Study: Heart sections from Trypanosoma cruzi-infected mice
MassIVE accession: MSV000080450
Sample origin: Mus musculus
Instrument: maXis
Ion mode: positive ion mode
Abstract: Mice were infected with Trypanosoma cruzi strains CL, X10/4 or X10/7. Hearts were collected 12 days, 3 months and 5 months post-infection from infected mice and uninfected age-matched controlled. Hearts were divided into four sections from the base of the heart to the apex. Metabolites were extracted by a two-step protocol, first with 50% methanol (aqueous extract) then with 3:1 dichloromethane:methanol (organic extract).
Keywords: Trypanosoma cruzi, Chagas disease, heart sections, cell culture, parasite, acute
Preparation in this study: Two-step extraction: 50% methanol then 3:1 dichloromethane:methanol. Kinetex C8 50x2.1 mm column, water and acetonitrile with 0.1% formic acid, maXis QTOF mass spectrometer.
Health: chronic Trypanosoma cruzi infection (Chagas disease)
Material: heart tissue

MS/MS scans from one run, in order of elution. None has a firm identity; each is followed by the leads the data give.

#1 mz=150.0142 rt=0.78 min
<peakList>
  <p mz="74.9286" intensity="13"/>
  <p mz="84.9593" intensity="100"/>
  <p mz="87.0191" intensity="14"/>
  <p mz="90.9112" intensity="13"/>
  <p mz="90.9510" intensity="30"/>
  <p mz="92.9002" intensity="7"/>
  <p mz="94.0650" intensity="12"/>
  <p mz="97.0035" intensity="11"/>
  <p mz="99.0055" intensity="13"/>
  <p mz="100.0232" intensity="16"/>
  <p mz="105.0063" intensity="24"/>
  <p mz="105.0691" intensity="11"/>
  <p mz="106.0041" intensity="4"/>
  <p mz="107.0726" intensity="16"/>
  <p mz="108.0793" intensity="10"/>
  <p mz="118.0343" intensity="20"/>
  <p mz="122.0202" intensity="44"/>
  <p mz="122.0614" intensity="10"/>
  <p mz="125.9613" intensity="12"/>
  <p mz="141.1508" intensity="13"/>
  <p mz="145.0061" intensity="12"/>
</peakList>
Precursor loses CO to 122.0202.

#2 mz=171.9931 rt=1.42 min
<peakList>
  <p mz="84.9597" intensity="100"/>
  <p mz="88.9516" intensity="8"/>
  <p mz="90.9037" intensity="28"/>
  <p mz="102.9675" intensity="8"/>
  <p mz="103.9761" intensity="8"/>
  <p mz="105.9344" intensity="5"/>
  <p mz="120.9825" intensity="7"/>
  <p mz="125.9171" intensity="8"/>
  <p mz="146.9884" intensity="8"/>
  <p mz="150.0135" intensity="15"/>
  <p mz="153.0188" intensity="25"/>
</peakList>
Likely inorganic or metal-containing ion. A better scan would help confirm this.

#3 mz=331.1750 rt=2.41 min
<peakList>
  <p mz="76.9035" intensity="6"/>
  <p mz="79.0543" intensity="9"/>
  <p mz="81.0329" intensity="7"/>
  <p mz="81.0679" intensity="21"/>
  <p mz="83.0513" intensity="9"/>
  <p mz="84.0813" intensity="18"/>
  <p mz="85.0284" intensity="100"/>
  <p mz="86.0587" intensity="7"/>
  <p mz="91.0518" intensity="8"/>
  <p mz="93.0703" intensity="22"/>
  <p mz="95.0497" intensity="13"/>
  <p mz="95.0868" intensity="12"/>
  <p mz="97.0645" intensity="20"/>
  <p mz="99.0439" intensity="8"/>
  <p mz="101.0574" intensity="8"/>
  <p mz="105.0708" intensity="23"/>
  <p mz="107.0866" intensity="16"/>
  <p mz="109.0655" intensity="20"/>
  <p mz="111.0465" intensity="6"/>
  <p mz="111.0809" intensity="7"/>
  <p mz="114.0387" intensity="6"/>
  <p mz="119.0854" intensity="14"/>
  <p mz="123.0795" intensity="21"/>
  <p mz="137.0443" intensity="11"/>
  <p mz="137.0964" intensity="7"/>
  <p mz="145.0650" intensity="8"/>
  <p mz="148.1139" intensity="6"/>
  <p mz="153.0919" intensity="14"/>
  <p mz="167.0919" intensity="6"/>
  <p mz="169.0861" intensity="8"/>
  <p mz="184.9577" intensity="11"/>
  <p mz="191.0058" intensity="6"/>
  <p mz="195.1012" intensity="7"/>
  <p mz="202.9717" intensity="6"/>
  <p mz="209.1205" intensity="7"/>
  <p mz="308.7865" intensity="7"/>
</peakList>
Fragments with one fitting formula: 107.0866 C8H11+, 105.0708 C8H9+, 95.0868 C7H11+, 93.0703 C7H9+, 85.0284 C4H5O2+, 84.0813 C5H10N+, 79.0543 C6H7+. Possible markers: 84.0813 (lysine or pipecolate immonium).

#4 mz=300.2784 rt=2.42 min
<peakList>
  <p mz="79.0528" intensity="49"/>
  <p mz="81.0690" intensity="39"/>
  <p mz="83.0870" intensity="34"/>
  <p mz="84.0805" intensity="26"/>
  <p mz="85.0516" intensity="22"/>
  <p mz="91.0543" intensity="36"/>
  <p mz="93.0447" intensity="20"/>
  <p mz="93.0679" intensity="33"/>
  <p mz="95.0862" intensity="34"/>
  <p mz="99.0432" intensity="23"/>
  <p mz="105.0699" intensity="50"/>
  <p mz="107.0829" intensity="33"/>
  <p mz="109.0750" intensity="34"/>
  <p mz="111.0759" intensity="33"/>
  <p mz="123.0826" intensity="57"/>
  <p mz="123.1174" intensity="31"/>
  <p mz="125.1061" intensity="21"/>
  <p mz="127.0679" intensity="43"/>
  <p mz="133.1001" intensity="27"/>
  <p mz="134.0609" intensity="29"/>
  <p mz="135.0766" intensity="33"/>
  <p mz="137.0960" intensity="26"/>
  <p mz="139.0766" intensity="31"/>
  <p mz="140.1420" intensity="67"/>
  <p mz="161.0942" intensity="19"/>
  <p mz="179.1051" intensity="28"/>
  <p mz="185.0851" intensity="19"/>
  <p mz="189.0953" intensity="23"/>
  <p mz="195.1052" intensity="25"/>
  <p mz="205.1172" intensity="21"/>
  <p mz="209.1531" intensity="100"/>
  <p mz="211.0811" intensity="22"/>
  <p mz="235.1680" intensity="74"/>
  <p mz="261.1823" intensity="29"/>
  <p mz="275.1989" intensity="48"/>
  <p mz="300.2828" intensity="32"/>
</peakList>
Fragments with one fitting formula: 95.0862 C7H11+, 93.0447 C5H5N2+, 91.0543 C7H7+, 84.0805 C5H10N+, 83.0870 C6H11+. Possible markers: 91.0543 (benzyl or tropylium), 84.0805 (lysine or pipecolate immonium).

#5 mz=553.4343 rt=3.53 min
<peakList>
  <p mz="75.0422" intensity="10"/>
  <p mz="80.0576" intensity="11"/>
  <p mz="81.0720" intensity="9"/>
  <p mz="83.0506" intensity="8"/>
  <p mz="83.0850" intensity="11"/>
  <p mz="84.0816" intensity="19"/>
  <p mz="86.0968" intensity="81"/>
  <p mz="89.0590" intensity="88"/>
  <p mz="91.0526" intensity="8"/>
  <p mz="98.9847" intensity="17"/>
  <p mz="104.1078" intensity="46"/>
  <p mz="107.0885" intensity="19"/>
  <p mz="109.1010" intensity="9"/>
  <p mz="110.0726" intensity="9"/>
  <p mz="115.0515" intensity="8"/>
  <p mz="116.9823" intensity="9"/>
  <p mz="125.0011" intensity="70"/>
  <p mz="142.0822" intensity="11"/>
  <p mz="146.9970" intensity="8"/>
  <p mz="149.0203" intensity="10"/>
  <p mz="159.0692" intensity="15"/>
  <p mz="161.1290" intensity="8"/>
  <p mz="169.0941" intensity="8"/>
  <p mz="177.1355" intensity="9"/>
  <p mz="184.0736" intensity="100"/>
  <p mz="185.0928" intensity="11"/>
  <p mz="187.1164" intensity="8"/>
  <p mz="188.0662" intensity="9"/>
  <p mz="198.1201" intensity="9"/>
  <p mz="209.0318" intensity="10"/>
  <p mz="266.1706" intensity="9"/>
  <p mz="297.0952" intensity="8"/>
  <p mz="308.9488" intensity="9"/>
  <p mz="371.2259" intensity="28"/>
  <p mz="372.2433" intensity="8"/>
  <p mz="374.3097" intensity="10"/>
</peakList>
Fragments with one fitting formula: 104.1078 C5H14NO+, 89.0590 C4H9O2+, 86.0968 C5H12N+, 84.0816 C5H10N+, 83.0850 C6H11+, 83.0506 C5H7O+. Possible markers: 104.1078 (choline), 89.0590 (polyethylene glycol unit), 84.0816 (lysine or pipecolate immonium).

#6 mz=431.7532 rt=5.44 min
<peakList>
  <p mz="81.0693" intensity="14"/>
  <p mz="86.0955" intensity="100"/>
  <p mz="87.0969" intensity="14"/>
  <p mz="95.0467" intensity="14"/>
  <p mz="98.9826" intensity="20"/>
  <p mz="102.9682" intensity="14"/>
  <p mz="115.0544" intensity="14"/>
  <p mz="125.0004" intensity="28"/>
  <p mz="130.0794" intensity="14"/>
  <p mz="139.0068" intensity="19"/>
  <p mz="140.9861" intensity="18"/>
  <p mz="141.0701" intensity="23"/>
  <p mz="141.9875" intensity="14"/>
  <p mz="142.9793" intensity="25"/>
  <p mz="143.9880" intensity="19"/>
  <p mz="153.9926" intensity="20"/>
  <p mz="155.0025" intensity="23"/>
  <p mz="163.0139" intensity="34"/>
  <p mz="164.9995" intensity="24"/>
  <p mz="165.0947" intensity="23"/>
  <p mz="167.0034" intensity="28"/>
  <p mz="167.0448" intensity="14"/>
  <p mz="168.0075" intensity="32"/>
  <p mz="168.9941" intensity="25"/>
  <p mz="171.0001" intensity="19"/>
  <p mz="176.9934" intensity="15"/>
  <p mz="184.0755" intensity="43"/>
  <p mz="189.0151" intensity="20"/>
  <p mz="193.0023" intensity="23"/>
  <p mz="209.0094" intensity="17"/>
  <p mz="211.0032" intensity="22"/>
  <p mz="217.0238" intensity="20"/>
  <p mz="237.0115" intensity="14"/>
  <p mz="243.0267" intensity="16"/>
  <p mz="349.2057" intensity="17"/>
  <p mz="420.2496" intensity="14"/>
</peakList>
Fragments with one fitting formula: 141.0701 C11H9+, 115.0544 C9H7+, 86.0955 C5H12N+.

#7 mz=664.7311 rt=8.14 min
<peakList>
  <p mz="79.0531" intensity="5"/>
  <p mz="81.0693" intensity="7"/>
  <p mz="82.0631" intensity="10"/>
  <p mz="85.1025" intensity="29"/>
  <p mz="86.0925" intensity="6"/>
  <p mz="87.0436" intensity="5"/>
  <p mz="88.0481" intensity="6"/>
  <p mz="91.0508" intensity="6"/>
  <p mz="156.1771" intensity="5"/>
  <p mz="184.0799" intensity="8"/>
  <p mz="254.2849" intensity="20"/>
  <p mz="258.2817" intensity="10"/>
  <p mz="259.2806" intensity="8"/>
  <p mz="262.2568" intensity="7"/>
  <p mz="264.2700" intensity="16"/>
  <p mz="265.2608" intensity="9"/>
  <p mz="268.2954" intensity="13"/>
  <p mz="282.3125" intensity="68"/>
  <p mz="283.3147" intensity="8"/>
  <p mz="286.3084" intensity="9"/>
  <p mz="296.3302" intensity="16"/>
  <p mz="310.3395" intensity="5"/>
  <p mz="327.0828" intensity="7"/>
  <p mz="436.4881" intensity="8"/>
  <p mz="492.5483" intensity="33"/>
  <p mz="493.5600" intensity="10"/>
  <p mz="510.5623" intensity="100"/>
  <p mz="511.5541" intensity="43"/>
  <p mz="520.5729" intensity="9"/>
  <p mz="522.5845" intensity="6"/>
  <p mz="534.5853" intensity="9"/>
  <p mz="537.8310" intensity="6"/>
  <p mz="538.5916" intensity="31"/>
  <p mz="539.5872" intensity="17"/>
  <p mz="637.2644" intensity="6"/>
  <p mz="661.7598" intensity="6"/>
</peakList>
Likely inorganic or metal-containing ion. A better scan would help confirm this.

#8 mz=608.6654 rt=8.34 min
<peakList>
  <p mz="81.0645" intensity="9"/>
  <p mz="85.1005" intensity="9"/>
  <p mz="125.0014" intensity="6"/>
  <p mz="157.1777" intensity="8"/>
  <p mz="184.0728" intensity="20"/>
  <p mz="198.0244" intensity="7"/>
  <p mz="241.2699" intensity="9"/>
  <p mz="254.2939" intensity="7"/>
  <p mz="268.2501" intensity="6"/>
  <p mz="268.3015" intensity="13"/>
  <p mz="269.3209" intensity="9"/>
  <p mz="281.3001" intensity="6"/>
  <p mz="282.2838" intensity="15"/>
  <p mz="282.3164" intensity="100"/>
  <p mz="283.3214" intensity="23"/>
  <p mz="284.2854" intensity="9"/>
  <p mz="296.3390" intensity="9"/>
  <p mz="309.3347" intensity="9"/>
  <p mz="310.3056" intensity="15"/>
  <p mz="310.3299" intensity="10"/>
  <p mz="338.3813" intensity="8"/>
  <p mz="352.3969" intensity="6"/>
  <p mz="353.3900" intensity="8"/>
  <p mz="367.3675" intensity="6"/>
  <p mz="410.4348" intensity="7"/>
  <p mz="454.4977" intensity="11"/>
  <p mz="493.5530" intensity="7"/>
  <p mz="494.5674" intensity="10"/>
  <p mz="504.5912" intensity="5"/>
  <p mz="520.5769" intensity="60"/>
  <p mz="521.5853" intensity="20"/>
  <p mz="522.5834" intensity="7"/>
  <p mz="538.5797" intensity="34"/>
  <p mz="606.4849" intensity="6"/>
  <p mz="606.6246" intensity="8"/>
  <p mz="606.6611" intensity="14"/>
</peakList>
Tentative composition C41H86NO+. A better scan would help confirm this.

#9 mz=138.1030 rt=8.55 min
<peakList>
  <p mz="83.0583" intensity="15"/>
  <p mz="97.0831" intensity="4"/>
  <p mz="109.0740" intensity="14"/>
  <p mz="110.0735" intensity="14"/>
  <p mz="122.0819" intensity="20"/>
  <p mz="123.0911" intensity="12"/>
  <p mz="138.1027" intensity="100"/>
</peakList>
Tentative composition C7H12N3+.

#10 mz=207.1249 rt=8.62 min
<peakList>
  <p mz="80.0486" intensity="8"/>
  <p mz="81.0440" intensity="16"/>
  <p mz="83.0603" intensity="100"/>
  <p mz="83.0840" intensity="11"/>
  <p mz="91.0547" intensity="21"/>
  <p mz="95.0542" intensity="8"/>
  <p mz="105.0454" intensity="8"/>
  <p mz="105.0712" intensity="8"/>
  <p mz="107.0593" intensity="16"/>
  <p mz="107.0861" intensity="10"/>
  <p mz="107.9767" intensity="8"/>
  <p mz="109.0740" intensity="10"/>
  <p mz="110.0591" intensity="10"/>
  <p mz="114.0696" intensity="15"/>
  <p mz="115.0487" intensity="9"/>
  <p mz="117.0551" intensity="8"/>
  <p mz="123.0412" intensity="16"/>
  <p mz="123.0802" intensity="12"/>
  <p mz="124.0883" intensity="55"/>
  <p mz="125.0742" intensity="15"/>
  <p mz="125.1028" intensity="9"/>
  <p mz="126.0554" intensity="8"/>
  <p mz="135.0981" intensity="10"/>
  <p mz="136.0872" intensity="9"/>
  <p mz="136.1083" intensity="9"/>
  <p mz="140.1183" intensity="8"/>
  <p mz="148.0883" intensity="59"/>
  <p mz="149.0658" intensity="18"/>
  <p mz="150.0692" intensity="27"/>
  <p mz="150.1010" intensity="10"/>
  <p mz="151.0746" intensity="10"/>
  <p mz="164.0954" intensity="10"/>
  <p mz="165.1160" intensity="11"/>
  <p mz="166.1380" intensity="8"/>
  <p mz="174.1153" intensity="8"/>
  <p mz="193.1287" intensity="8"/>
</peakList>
Tentative composition C10H15N4O+. This ion alone may not settle the call.
